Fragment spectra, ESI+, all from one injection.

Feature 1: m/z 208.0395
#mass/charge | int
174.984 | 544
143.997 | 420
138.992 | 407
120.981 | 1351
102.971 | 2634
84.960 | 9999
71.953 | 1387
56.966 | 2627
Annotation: Likely inorganic or metal-containing ion. Retention time: 7.5 min.

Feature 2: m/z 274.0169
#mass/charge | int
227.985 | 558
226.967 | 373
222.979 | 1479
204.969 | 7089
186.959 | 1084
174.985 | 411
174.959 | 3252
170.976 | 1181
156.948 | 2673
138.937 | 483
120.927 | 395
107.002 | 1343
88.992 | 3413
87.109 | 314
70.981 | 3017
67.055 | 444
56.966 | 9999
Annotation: Likely inorganic or metal-containing ion. Retention time: 7.5 min.

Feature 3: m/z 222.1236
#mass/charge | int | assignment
222.124 | 9560 | precursor
205.098 | 715 | C11H13N2O2+ (NH3 lost)
171.014 | 960 | 
162.091 | 918 | C10H12NO+ (CH4N2O lost)
159.092 | 665 | C10H11N2+ (CH5NO2 lost)
157.935 | 684 | 
152.107 | 626 | C9H14NO+ (C2H2N2O lost)
149.023 | 8554 | 
134.097 | 9999 | C9H12N+ (C2H4N2O2 lost)
121.960 | 623 | 
121.040 | 760 | C6H5N2O+
121.029 | 3518 | C7H5O2+
120.081 | 738 | C8H10N+
119.073 | 1072 | C8H9N+•
118.066 | 821 | C8H8N+
117.070 | 675 | C9H9+
110.061 | 951 | C6H8NO+
107.086 | 831 | C8H11+
98.897 | 1337 | 
97.008 | 737 | 
96.045 | 756 | C5H6NO+
94.065 | 824 | C6H8N+
93.070 | 1219 | C7H9+
93.057 | 2291 | C6H7N+•
91.055 | 4748 | C7H7+
84.056 | 3222 | C3H6N3+
81.070 | 772 | C6H9+
79.055 | 1881 | C6H7+
70.942 | 1243 | 
67.055 | 947 | C5H7+
65.039 | 3884 | C5H5+
58.066 | 653 | C3H8N+
57.071 | 682 | C4H9+
55.055 | 818 | C4H7+
54.947 | 913 | 
53.039 | 727 | C4H5+
Annotation: Tentative composition C11H16N3O2+. Retention time: 7.5 min.

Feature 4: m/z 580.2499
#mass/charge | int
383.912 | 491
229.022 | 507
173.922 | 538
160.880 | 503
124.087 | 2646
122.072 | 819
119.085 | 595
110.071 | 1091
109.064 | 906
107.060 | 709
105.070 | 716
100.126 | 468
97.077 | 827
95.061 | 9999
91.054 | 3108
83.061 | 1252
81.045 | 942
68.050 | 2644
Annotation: Fragments with one fitting formula: 124.087 C6H10N3+, 122.072 C6H8N3+, 119.085 C9H11+, 110.071 C5H8N3+, 105.070 C8H9+, 97.077 C5H9N2+, 95.061 C5H7N2+, 91.054 C7H7+, 83.061 C4H7N2+, 81.045 C4H5N2+, 68.050 C4H6N+. Often a marker: 91.054 (benzyl or tropylium); isomers are possible. Formula candidates: C27H38N3O11+ (score 0.21, explains 78%). Retention time: 7.4 min.

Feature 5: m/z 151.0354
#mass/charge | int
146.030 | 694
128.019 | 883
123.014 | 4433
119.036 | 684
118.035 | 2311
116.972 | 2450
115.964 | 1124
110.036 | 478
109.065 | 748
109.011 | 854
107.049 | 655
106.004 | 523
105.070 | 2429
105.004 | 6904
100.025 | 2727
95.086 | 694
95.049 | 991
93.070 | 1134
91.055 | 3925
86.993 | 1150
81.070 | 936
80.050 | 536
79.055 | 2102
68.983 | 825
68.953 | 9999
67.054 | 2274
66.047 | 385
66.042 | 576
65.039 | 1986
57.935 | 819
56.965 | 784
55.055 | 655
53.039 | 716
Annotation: Fragments with one fitting formula: 95.049 C6H7O+, 79.055 C6H7+, 67.054 C5H7+, 65.039 C5H5+. Retention time: 7.3 min.

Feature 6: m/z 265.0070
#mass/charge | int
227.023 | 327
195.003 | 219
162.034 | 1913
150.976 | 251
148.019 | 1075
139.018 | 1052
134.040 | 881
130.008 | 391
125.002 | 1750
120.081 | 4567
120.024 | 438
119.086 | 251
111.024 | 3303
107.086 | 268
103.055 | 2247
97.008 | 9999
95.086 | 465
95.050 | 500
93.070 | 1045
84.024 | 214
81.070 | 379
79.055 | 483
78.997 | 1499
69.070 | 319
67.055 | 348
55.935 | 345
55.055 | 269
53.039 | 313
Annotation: Not annotated. Retention time: 7.5 min.

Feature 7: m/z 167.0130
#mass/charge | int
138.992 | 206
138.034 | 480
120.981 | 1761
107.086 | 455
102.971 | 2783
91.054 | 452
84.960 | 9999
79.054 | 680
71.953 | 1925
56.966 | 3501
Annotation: Likely calcium adduct ion: CaC5H7N2O2+. Retention time: 7.5 min.

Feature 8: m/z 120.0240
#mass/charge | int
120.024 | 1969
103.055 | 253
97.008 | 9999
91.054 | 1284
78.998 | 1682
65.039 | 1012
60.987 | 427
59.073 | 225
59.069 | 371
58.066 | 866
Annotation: No annotation. Retention time: 7.4 min.

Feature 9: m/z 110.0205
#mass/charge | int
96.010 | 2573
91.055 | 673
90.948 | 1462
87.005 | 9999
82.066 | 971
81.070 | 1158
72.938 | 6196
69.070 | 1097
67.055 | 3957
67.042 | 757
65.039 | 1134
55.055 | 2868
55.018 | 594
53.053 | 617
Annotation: Fragments with one fitting formula: 65.039 C5H5+, 55.018 C3H3O+. Retention time: 7.5 min.

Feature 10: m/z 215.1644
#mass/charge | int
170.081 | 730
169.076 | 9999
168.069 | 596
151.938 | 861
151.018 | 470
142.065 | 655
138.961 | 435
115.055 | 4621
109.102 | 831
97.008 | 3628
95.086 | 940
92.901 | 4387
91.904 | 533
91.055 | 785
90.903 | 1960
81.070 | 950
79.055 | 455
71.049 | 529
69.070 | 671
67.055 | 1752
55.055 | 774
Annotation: Ion formula C12H23O3+; adduct and structure open. A better scan would help confirm this. Some main peaks are unassigned, so the spectrum may be mixed. Retention time: 7.6 min.

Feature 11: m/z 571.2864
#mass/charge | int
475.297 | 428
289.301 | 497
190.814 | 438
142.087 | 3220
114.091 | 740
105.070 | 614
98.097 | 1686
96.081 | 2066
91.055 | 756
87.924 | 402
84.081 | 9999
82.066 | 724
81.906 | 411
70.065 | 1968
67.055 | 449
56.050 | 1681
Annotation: Fragments with one fitting formula: 142.087 C7H12NO2+, 114.091 C6H12NO+, 105.070 C8H9+, 98.097 C6H12N+, 96.081 C6H10N+, 91.055 C7H7+, 82.066 C5H8N+, 70.065 C4H8N+, 56.050 C3H6N+. Often a marker: 70.065 (proline immonium); isomers are possible. Retention time: 7.3 min.

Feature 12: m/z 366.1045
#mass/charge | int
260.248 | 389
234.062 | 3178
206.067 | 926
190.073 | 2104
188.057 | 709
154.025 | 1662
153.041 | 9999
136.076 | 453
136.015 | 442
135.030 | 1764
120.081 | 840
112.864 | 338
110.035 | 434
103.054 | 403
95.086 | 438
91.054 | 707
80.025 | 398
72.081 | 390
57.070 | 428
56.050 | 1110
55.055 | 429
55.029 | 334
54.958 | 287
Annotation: Precursor loses C5H8O4 to 234.062, C6H8O6 to 190.073. Formula candidates: C14H16N5O7+ (score 0.53, explains 92%). Top candidate: [M+H]+ of C14H15N5O7. Under C14H16N5O7+: fragments: 206.067 C7H12NO6+, 190.073 C8H8N5O+, 188.057 C8H6N5O+, 154.025 C5H4N3O3+, 153.041 C5H5N4O2+, 136.076 C8H10NO+, 120.081 C8H10N+, 110.035 C4H4N3O+, 103.054 C8H7+, 95.086 C7H11+, 91.054 C7H7+, 57.070 C4H9+, 56.050 C3H6N+, 55.055 C4H7+. Retention time: 7.5 min.

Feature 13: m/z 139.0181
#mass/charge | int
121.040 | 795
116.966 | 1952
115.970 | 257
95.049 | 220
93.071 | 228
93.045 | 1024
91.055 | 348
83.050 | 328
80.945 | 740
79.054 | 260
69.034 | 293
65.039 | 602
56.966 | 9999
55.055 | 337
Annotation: Fragments with one fitting formula: 65.039 C5H5+. Retention time: 7.4 min.

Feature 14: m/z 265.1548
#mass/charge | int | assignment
225.043 | 271 | 
162.034 | 1036 | 
148.019 | 674 | 
139.018 | 328 | 
134.040 | 254 | 
125.003 | 1031 | 
121.084 | 253 | 
120.081 | 9999 | C8H10N+
120.024 | 214 | 
111.024 | 1918 | 
105.070 | 210 | 
103.055 | 5375 | C8H7+
97.008 | 5561 | 
95.049 | 952 | C6H7O+
93.070 | 889 | C7H9+
91.055 | 983 | C7H7+
81.070 | 277 | 
78.997 | 705 | 
72.081 | 300 | 
53.039 | 239 | 
Annotation: [M+H]+ of C14H20N2O3; a weak lead is Phenylalanylvaline, CC(C)C(NC(=O)C(N)Cc1ccccc1)C(=O)O or something close to it. Class: Carboxylic acids and derivatives. Retention time: 7.4 min.
Possible structures for C14H20N2O3 [M+H]+ (probability): Phenylalanylvaline, CC(C)C(NC(=O)C(N)Cc1ccccc1)C(=O)O, p=37%; other, p=63%

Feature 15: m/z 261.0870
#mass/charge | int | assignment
188.071 | 3366 | C11H10NO2+ (C2H3NO2 lost)
174.220 | 343 | 
170.060 | 8178 | C11H8NO+ (C2H5NO3 lost)
142.065 | 4087 | C10H8N+
140.049 | 1575 | C10H6N+
131.147 | 361 | 
118.065 | 720 | C8H8N+
116.050 | 1365 | C8H6N+
115.055 | 9999 | C9H7+
97.008 | 381 | 
91.055 | 574 | C7H7+
87.043 | 290 | 
75.033 | 264 | 
74.024 | 419 | C2H4NO2+
67.055 | 330 | 
65.900 | 253 | 
57.904 | 244 | 
57.070 | 309 | 
56.965 | 1764 | 
Annotation: [M+H]+ of C13H12N2O4; best candidate, uncertain: O=C(O)C1Cc2c([nH]c3ccccc23)C(C(=O)O)N1. A better scan would help confirm this. Retention time: 7.5 min.
Possible structures for C13H12N2O4 [M+H]+ (probability): O=C(O)C1Cc2c([nH]c3ccccc23)C(C(=O)O)N1, p=54%; other, p=46%

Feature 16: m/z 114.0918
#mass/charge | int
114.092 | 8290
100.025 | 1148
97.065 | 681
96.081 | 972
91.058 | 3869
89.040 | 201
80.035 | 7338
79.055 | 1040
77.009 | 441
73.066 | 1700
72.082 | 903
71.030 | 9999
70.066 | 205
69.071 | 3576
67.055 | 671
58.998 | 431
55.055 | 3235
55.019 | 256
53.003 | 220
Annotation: Ion formula C6H12NO+; adduct and structure open. Some main peaks are unassigned, so the spectrum may be mixed. Retention time: 7.6 min.

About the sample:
Instrument: Thermo-Fisher Q-Orbitrap MS/MS
Preparation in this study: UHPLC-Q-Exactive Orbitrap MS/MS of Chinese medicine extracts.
Study design: Non-targeted UHPLC-Q-Exactive screening of pyrrolizidine alkaloids in Chinese medicinal plants. Runs are plant extracts.
Dataset: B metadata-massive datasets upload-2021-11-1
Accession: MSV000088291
